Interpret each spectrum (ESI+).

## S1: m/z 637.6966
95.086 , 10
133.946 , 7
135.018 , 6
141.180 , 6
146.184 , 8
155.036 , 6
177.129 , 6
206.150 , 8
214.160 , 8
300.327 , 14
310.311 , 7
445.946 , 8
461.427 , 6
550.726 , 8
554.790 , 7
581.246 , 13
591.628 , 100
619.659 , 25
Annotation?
Likely inorganic or metal-containing ion. A better scan would help confirm this. RT = 4132 s

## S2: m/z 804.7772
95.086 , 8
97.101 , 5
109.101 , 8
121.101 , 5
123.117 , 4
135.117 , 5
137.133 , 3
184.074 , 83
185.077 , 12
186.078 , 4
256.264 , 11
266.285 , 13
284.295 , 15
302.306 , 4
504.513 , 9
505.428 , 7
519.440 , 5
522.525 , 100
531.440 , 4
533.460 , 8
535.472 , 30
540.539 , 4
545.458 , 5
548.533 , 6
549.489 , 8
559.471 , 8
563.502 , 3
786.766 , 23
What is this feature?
Losses from the precursor: H2O to 786.766. Low-mass fragments fit 135.117 C10H15+, 109.101 C8H13+, 95.086 C7H11+. RT = 4137 s

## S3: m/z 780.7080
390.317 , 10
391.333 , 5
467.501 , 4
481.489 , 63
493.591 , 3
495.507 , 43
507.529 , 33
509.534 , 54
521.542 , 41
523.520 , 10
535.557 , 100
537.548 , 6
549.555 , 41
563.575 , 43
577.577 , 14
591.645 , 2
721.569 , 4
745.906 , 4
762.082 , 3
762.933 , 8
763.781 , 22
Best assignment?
Best ion formula, uncertain: C48H94NO6+. RT = 4145 s

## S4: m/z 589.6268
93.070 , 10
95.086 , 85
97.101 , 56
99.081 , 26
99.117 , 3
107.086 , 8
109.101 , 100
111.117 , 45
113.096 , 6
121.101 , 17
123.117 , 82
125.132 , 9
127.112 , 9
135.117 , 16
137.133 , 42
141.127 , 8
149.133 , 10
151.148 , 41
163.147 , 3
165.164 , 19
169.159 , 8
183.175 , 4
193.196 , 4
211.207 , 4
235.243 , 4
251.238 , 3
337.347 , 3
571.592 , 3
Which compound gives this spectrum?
Best ion formula, uncertain: C41H81O+. RT = 4150 s.
Peak formulas, by exact mass: m/z 93.070 C7H9+ | m/z 95.086 C7H11+ | m/z 97.101 C7H13+ | m/z 99.081 C6H11O+ | m/z 107.086 C8H11+ | m/z 109.101 C8H13+ | m/z 111.117 C8H15+ | m/z 113.096 C7H13O+ | m/z 121.101 C9H13+ | m/z 123.117 C9H15+ | m/z 125.132 C9H17+ | m/z 127.112 C8H15O+ | m/z 135.117 C10H15+ | m/z 137.133 C10H17+ | m/z 141.127 C9H17O+ | m/z 149.133 C11H17+ | m/z 151.148 C11H19+ | m/z 165.164 C12H21+ | m/z 169.159 C11H21O+ | m/z 183.175 C12H23O+ | m/z 193.196 C14H25+ | m/z 211.207 C14H27O+ | m/z 235.243 C17H31+

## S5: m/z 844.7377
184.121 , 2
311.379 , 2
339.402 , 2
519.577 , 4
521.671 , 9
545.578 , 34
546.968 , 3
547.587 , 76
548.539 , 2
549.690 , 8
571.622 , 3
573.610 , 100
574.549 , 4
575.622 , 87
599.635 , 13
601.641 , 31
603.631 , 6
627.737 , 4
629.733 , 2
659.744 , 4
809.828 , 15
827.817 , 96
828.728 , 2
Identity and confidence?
The ion is C53H98NO6+. A better scan would help confirm this. RT = 4155 s

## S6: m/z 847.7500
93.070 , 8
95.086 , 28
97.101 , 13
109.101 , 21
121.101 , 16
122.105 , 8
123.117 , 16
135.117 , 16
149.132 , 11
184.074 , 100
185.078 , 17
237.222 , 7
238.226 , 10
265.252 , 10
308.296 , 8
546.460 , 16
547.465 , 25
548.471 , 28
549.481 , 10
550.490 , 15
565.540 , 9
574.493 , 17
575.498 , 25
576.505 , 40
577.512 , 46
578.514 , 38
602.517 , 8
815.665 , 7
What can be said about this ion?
Low-mass fragments fit 149.132 C11H17+, 135.117 C10H15+, 123.117 C9H15+, 121.101 C9H13+, 109.101 C8H13+, 97.101 C7H13+, 95.086 C7H11+, 93.070 C7H9+. RT = 4165 s

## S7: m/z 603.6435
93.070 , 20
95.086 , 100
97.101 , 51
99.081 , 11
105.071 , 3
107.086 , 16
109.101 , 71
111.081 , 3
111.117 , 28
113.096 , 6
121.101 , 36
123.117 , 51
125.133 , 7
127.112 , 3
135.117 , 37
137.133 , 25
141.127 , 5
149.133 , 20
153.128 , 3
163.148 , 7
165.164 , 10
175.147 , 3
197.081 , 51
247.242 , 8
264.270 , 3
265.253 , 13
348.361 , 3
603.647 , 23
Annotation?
Best ion formula, uncertain: C42H83O+. A better scan would help confirm this. RT = 4169 s.
Peak formulas, by exact mass: m/z 93.070 C7H9+ | m/z 95.086 C7H11+ | m/z 97.101 C7H13+ | m/z 99.081 C6H11O+ | m/z 107.086 C8H11+ | m/z 109.101 C8H13+ | m/z 111.117 C8H15+ | m/z 113.096 C7H13O+ | m/z 121.101 C9H13+ | m/z 123.117 C9H15+ | m/z 125.133 C9H17+ | m/z 135.117 C10H15+ | m/z 137.133 C10H17+ | m/z 141.127 C9H17O+ | m/z 149.133 C11H17+ | m/z 163.148 C12H19+ | m/z 165.164 C12H21+ | m/z 247.242 C18H31+ | m/z 265.253 C18H33O+ | m/z 603.647 precursor

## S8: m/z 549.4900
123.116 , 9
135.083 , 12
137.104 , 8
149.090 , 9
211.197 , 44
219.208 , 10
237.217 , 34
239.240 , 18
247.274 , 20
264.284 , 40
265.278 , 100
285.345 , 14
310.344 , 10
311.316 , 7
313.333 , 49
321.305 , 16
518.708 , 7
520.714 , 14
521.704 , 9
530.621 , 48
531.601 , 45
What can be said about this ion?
The ion is C35H65O4+. A better scan would help confirm this. RT = 4170 s

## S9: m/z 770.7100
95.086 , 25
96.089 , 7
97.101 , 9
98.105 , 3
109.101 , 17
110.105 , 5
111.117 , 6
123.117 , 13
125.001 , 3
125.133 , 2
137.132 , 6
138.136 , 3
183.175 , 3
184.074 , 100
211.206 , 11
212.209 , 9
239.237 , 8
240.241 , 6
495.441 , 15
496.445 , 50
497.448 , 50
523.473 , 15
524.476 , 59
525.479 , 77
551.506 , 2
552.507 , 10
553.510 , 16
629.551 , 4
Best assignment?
Low-mass fragments fit 137.132 C10H17+, 123.117 C9H15+, 111.117 C8H15+, 109.101 C8H13+, 97.101 C7H13+, 95.086 C7H11+. RT = 4173 s

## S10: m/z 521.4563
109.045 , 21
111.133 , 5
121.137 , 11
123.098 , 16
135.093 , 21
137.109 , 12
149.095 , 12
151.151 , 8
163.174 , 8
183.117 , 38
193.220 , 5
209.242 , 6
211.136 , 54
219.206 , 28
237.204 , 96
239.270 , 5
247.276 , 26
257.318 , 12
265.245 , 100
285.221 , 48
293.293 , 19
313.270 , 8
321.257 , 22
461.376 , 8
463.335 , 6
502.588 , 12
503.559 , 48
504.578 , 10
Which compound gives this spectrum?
The ion is C33H61O4+. A better scan would help confirm this. RT = 4175 s

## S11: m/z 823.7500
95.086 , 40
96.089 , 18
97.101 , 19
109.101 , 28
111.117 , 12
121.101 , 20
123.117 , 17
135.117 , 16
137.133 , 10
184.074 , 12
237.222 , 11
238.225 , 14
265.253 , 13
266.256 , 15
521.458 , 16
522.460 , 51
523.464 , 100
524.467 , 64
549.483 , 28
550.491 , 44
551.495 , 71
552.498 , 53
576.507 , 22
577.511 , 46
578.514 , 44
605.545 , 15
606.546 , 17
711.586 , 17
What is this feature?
Low-mass fragments fit 137.133 C10H17+, 135.117 C10H15+, 123.117 C9H15+, 121.101 C9H13+, 111.117 C8H15+, 109.101 C8H13+, 97.101 C7H13+, 95.086 C7H11+. RT = 4175 s

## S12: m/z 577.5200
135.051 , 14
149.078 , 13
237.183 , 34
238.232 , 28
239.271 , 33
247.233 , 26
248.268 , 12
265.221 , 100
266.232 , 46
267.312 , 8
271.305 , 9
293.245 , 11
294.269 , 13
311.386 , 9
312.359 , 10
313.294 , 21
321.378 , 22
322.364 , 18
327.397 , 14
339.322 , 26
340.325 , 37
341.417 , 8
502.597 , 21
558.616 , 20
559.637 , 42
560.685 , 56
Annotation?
The ion is C37H69O4+. A better scan would help confirm this. RT = 4180 s

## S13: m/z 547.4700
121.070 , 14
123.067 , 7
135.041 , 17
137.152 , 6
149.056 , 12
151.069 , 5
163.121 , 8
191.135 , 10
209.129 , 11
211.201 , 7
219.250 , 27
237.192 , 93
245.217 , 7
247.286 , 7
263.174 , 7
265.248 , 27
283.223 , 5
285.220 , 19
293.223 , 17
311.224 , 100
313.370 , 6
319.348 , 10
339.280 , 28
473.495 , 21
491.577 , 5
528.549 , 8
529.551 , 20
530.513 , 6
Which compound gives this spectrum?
The ion is C35H63O4+. A better scan would help confirm this. RT = 4183 s

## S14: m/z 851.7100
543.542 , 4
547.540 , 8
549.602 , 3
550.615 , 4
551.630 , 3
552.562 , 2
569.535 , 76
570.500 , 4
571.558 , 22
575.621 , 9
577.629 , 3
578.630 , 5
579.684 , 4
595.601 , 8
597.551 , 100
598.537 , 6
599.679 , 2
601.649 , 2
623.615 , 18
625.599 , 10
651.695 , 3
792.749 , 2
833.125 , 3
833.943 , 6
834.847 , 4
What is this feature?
The ion is C53H96NaO6+. A better scan would help confirm this. RT = 4186 s

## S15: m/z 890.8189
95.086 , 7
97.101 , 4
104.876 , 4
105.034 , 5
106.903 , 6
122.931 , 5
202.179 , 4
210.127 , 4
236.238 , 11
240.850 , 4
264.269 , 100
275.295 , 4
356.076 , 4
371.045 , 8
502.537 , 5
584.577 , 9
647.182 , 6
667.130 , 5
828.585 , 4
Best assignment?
Best ion formula, uncertain: C56H108NO6+. RT = 4186 s.
Peak formulas, by exact mass: m/z 95.086 C7H11+ | m/z 97.101 C7H13+ | m/z 105.034 C7H5O+ | m/z 236.238 C16H30N+ | m/z 264.269 C18H34N+ | m/z 502.537 C35H68N+ | m/z 584.577 C40H74NO+

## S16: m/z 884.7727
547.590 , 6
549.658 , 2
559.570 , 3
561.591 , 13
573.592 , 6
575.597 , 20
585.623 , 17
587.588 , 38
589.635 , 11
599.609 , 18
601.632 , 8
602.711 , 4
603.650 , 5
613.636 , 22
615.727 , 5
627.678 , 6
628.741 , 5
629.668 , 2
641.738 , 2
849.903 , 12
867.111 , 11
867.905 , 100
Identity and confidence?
Best ion formula, uncertain: C56H102NO6+. A better scan would help confirm this. RT = 4187 s

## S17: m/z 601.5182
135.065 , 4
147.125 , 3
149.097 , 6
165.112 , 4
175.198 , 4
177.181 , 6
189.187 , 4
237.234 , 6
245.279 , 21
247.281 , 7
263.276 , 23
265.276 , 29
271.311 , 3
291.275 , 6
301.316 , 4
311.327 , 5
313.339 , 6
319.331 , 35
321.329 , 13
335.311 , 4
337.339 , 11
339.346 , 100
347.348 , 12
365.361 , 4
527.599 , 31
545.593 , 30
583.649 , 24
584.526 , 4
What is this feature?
Best ion formula, uncertain: C39H69O4+. RT = 4193 s

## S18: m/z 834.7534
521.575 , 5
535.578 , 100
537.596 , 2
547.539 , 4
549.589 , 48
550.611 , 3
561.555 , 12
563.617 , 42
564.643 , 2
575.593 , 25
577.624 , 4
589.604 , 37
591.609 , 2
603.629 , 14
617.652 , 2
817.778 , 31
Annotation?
The ion is C52H100NO6+. A better scan would help confirm this. RT = 4197 s

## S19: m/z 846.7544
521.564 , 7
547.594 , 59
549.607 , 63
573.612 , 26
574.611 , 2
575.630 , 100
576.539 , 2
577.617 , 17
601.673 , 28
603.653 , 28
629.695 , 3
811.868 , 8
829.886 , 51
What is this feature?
The ion is C53H100NO6+. A better scan would help confirm this. RT = 4199 s

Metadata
Organism: Homo sapiens
Instrument: LTQ Orbitrap Velos
Run details: material: primary human airway epithelial cells; treatment: mock infection; method: lipidomics, positive mode, LC-MS/MS, LTQ Orbitrap Velos; time: 36 h; extract: MPLEx chloroform/methanol, lipid phase
Dataset: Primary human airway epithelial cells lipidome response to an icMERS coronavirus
